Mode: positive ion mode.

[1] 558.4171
+++ [above 40% of base peak]: [117.0902 [C6H13O2+] / 175.1317 [C9H19O3+]]
++ [10-40%]: [115.0746 [C6H11O2+] / 233.1732 [C12H25O4+]]
+ [below 10%]: [101.0954 [C6H13O+] / 99.0798 [C6H11O+] / 291.2143 [C15H31O5+] / 541.3905 [C27H57O10+ (loss of NH3)]]
-> [M+NH4]+ of C27H56O10; best candidate, uncertain: PPG (9), CC(O)COC(C)COC(C)COC(C)COC(C)COC(C)COC(C)COC(C)COC(C)CO. Likely class: Organooxygen compounds. (p = 0.67). Retention time: 8.2 min.
Ranked candidates for C27H56O10 [M+NH4]+: 0.67 PPG (9), CC(O)COC(C)COC(C)COC(C)COC(C)COC(C)COC(C)COC(C)COC(C)CO; 0.33 something else

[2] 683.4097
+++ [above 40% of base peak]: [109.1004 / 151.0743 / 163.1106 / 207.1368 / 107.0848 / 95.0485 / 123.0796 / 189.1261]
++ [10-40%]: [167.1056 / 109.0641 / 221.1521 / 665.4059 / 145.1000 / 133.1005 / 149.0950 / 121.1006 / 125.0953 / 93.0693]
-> Fragments with one fitting formula: 167.1056 C10H15O2+, 163.1106 C11H15O+, 151.0743 C9H11O2+, 149.0950 C10H13O+, 145.1000 C11H13+, 133.1005 C10H13+, 125.0953 C8H13O+, 123.0796 C8H11O+, 121.1006 C9H13+, 109.1004 C8H13+, 109.0641 C7H9O+, 107.0848 C8H11+, 95.0485 C6H7O+, 93.0693 C7H9+. Candidate ion formulas, none certain: C40H59O9+, score 0.27. Retention time: 8.1 min.

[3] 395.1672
+++ [above 40% of base peak]: [115.0745 [C6H11O2+]]
++ [10-40%]: [149.0223 [C8H5O3+] / 97.0641 [C6H9O+]]
+ [below 10%]: [125.0952 [C8H13O+] / 167.0328 [C8H7O4+] / 127.1108 [C8H15O+]]
-> C20H27O8+; most likely C20H26O8 as [M+H]+. No structure assigned. (p = 0.84). Retention time: 8.2 min.

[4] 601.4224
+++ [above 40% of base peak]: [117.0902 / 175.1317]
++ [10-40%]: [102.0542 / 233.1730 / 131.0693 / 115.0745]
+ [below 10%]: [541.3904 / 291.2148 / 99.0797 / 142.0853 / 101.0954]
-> Fragments with one fitting formula: 131.0693 C6H11O3+, 117.0902 C6H13O2+, 115.0745 C6H11O2+, 102.0542 C4H8NO2+. Retention time: 8.2 min.

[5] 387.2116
+++ [above 40% of base peak]: [199.0717 [C6H16O5P+] / 98.9835 [H4O4P+] / 187.0355 [C4H12O6P+] / 287.1235 [C10H24O7P+] / 101.0954 [C6H13O+] / 387.2074 [C16H36O8P+ precursor] / 83.0851 [C6H11+]]
++ [10-40%]: [89.0591 [C4H9O2+] / 109.1006 [C8H13+] / 143.0094 [C2H8O5P+] / 299.1598 [C12H28O6P+ (loss of C4H8O2)] / 124.9990 [C2H6O4P+] / 107.0848 [C8H11+] / 95.0849 [C7H11+] / 81.0696 [C6H9+] / 93.0694 [C7H9+] / 119.0847 [C9H11+] / 121.1005 [C9H13+]]
-> C16H36O8P+; most likely C16H35O8P as [M+H]+. No structure assigned. Likely class: Organic phosphoric acids and derivatives. (p = 0.85). Retention time: 8.1 min.
Ranked candidates for C16H35O8P [M+H]+: 0.15 CCCCOCCOP(=O)(OCCOCCO)OCCOCCCC (in silico); 0.85 something else

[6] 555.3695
+++ [above 40% of base peak]: [131.0694 [C6H11O3+] / 117.0902 [C6H13O2+]]
++ [10-40%]: [175.1318 [C9H19O3+] / 103.0748 [C5H11O2+]]
+ [below 10%]: [115.0746 [C6H11O2+] / 189.1106 [C9H17O4+] / 99.0797 [C6H11O+]]
-> Best ion formula, uncertain: C27H55O11+. (p = 0.85). Retention time: 8.1 min.

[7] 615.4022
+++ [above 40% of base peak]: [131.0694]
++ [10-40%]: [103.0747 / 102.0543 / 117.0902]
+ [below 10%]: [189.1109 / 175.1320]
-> Fragments with one fitting formula: 131.0694 C6H11O3+, 117.0902 C6H13O2+, 103.0747 C5H11O2+, 102.0543 C4H8NO2+. Candidate ion formulas, none certain: C28H59N2O12+, score 0.09. Retention time: 8.4 min.

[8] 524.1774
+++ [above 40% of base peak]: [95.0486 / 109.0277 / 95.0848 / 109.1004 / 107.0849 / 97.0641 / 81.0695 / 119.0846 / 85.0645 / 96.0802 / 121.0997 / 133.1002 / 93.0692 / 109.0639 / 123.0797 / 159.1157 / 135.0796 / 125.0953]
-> Candidate ion formulas, none certain: C17H34NO17+, score 0.60; C30H26N3O6+, score 0.15. Assuming C17H34NO17+: fragment formulas: 159.1157 C12H15+, 135.0796 C9H11O+, 133.1002 C10H13+, 125.0953 C8H13O+, 123.0797 C8H11O+, 121.0997 C9H13+, 119.0846 C9H11+, 109.1004 C8H13+, 109.0639 C7H9O+, 109.0277 C6H5O2+, 107.0849 C8H11+, 97.0641 C6H9O+, 96.0802 C6H10N+, 95.0848 C7H11+, 95.0486 C6H7O+, 93.0692 C7H9+, 85.0645 C5H9O+, 81.0695 C6H9+. Retention time: 8.2 min.

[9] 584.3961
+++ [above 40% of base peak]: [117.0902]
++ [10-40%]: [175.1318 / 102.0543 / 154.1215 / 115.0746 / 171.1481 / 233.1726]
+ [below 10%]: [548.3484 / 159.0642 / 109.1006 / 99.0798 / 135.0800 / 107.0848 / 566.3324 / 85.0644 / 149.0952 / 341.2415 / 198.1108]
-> Fragments with one fitting formula: 171.1481 C9H19N2O+, 159.0642 C7H11O4+, 154.1215 C9H16NO+, 135.0800 C9H11O+, 117.0902 C6H13O2+, 115.0746 C6H11O2+, 109.1006 C8H13+, 107.0848 C8H11+, 102.0543 C4H8NO2+, 99.0798 C6H11O+. Retention time: 8.2 min.

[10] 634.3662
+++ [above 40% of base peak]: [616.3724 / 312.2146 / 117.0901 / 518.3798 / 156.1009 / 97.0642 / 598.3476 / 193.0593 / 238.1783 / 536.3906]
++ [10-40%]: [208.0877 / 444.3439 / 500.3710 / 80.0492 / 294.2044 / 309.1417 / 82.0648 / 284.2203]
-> Neutral losses: H3PO4 to 536.3906. Fragments with one fitting formula: 156.1009 C8H14NO2+, 117.0901 C6H13O2+, 97.0642 C6H9O+, 82.0648 C5H8N+, 80.0492 C5H6N+. Retention time: 8.2 min.

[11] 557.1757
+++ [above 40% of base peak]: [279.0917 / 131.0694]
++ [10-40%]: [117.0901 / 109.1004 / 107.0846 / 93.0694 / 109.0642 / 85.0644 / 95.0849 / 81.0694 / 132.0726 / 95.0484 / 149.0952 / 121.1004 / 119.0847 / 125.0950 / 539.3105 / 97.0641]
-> The ion at 279.0917 would be the monomer if this is a proton-bound dimer. Fragments with one fitting formula: 149.0952 C10H13O+, 131.0694 C6H11O3+, 125.0950 C8H13O+, 121.1004 C9H13+, 119.0847 C9H11+, 117.0901 C6H13O2+, 109.1004 C8H13+, 109.0642 C7H9O+, 107.0846 C8H11+, 97.0641 C6H9O+, 95.0849 C7H11+, 95.0484 C6H7O+, 93.0694 C7H9+, 85.0644 C5H9O+, 81.0694 C6H9+. Retention time: 8.1 min.

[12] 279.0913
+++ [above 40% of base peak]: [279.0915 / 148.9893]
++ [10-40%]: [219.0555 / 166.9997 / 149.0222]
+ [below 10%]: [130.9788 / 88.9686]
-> Likely calcium adduct ion: CaC16H17NO+. (p = 0.70). Retention time: 8.2 min.

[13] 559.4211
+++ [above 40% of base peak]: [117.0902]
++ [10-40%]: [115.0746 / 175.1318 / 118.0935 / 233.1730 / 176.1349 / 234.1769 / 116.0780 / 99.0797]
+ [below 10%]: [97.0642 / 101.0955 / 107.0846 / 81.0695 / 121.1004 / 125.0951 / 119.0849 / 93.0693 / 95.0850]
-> C27H60NO10+; most likely C27H56O10 as [M+NH4]+. No structure assigned. What was isolated is the M+1 isotope of that ion. (p = 0.72). Retention time: 8.4 min.

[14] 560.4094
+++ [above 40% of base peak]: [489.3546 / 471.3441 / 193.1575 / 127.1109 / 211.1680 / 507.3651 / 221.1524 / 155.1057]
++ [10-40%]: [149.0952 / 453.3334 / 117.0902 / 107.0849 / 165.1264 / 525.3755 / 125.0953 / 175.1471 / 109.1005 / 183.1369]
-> Fragments with one fitting formula: 165.1264 C11H17O+, 155.1057 C9H15O2+, 149.0952 C10H13O+, 127.1109 C8H15O+, 125.0953 C8H13O+, 117.0902 C6H13O2+, 109.1005 C8H13+, 107.0849 C8H11+. Retention time: 8.4 min.

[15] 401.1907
+++ [above 40% of base peak]: [199.0717 [C6H16O5P+] / 98.9835 [H4O4P+]]
++ [10-40%]: [101.0954 [C6H13O+] / 83.0851 [C6H11+] / 299.1596 [C12H28O6P+] / 143.0095 [C2H8O5P+] / 103.0383 [C4H7O3+] / 109.1004 [C8H13+]]
+ [below 10%]: [124.9989 [C2H6O4P+] / 201.0146 [C4H10O7P+] / 301.1026 [C10H22O8P+] / 133.1002 [C10H13+] / 95.0849 [C7H11+] / 81.0695 [C6H9+] / 121.1003 [C9H13+] / 93.0693 [C7H9+] / 119.0846 [C9H11+] / 107.0848 [C8H11+]]
-> Best ion formula, uncertain: C16H34O9P+. (p = 0.68). Retention time: 8.1 min.
Ranked candidates for C16H33O9P [M+H]+: 0.12 CCCCOCCOP(=O)(OCCOCCCC)OCCOCC(=O)O (in silico); 0.88 something else

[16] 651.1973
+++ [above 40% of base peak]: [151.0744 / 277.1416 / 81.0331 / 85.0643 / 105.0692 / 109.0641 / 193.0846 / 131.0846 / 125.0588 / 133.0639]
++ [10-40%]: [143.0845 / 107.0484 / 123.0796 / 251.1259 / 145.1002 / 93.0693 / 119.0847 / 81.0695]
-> Fragments with one fitting formula: 151.0744 C9H11O2+, 145.1002 C11H13+, 143.0845 C11H11+, 131.0846 C10H11+, 125.0588 C7H9O2+, 123.0796 C8H11O+, 119.0847 C9H11+, 109.0641 C7H9O+, 107.0484 C7H7O+, 105.0692 C8H9+, 93.0693 C7H9+, 85.0643 C5H9O+, 81.0695 C6H9+, 81.0331 C5H5O+. Candidate ion formulas, none certain: C41H31O8+, score 0.19. Retention time: 8.5 min.

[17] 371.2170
+++ [above 40% of base peak]: [143.0095 [C2H8O5P+] / 199.0718 [C6H16O5P+] / 98.9835 [H4O4P+]]
++ [10-40%]: [243.0979 [C8H20O6P+] / 109.1005 [C8H13+] / 81.0696 [C6H9+] / 371.2218 / 124.9990 [C2H6O4P+] / 107.0849 [C8H11+] / 101.0954 [C6H13O+] / 95.0849 [C7H11+] / 299.1603 [C12H28O6P+ (loss of C4H8O)] / 353.2071 [C16H34O6P+ (loss of H2O)] / 253.1186 [C10H22O5P+] / 145.1002 [C11H13+] / 83.0850 [C6H11+] / 255.1340 [C10H24O5P+] / 197.0559 [C6H14O5P+]]
-> C16H36O7P+; most likely C16H35O7P as [M+H]+. No structure assigned. Likely class: Organic phosphoric acids and derivatives. (p = 0.83). Retention time: 8.4 min.

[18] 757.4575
+++ [above 40% of base peak]: [757.4603 [C42H65N2O10+ precursor]]
++ [10-40%]: [697.4374 [C40H61N2O8+ (loss of C2H4O2)] / 679.4266 [C40H59N2O7+ (loss of C2H6O3)]]
+ [below 10%]: [739.4476 [C42H63N2O9+ (loss of H2O)] / 661.4125 [C37H59NO9+•] / 135.0795 [C9H11O+] / 279.0924 / 149.0950 [C10H13O+] / 163.1112 [C11H15O+] / 107.0846 [C8H11+] / 95.0483 [C6H7O+] / 93.0692 [C7H9+] / 105.0694 [C8H9+] / 109.1007 [C8H13+] / 133.1006 [C10H13+] / 248.1994 [C16H26NO+] / 121.1007 [C9H13+] / 207.1375 [C13H19O2+]]
-> C42H65N2O10+; most likely C42H64N2O10 as [M+H]+. No structure assigned. (p = 0.73). Retention time: 8.0 min.

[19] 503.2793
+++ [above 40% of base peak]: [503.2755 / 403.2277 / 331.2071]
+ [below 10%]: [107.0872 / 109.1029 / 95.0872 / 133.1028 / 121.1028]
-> Candidate ion formulas, none certain: C29H43O5S+, score 0.12. Retention time: 8.5 min.

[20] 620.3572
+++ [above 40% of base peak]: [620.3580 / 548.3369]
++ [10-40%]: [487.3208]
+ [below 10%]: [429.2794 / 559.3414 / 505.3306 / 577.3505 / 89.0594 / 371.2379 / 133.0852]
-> No annotation. Retention time: 8.4 min.

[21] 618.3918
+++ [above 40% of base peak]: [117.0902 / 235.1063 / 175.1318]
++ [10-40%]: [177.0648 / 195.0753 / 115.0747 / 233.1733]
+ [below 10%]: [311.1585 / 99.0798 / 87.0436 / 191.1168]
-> Candidate ion formulas, none certain: C30H56N3O10+, score 0.79. Assuming C30H56N3O10+: peaks explained: 311.1585 C15H23N2O5+, 235.1063 C12H15N2O3+, 233.1733 C12H25O4+, 195.0753 C9H11N2O3+, 191.1168 C11H15N2O+, 177.0648 C9H9N2O2+, 175.1318 C9H19O3+, 117.0902 C6H13O2+, 115.0747 C6H11O2+, 99.0798 C6H11O+, 87.0436 C4H7O2+. Retention time: 8.5 min.

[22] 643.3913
+++ [above 40% of base peak]: [524.2972 [C31H42NO6+] / 542.3076 [C31H44NO7+]]
++ [10-40%]: [625.3818 [C36H53N2O7+ (loss of H2O)]]
+ [below 10%]: [237.0980 / 410.2666 [C26H36NO3+] / 464.2765 [C29H38NO4+]]
-> Best ion formula, uncertain: C36H55N2O8+. (p = 0.64). Retention time: 8.4 min.

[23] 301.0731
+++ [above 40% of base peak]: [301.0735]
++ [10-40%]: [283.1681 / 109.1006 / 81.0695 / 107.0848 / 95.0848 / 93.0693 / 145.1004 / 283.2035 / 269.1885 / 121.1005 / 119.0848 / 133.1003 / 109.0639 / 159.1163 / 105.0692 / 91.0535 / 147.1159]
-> Best ion formula, uncertain: C18H15NaOP+. This ion alone may not settle the call. Retention time: 8.1 min.

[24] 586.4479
+++ [above 40% of base peak]: [131.0694 [C6H11O3+]]
++ [10-40%]: [117.0902 [C6H13O2+] / 175.1317 [C9H19O3+] / 103.0747 [C5H11O2+]]
+ [below 10%]: [115.0746 [C6H11O2+] / 233.1733 [C12H25O4+] / 189.1109 [C9H17O4+]]
-> C29H64NO10+; most likely C29H60O10 as [M+NH4]+. No structure assigned. Likely class: Organooxygen compounds. (p = 0.84). Retention time: 8.2 min.
Ranked candidates for C29H60O10 [M+NH4]+: 0.35 CCOCC(C)OCC(C)OCC(C)OCC(C)OCC(C)OCC(C)OCC(C)OCC(C)OCC(C)O; 0.27 CCOC(C)COC(C)COC(C)COC(C)COC(C)COC(C)COC(C)COC(C)COC(C)CO; 0.38 something else

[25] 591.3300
+++ [above 40% of base peak]: [591.3312 [C27H52NaO12+ precursor] / 447.2899 [C21H44NaO8+] / 519.3106 [C24H48NaO10+ (loss of C3H4O2)]]
-> Best ion formula, uncertain: C27H52NaO12+. (p = 0.68). Retention time: 8.2 min.

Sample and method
Source given for the study: environmental samples
MS platform: Q Exactive
Study design: Non-targeted metabolomics of solid-phase extracted dissolved organic matter from seawater and sea spray aerosol produced in a marine aerosol reactor tank during induced phytoplankton blooms. Samples come from several bloom stages and blanks.
Preparation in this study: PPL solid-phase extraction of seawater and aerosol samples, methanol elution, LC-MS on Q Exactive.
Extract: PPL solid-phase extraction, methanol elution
Time: bloom 2B
Title: IIN - MART2018 Sea Spray Aerosol
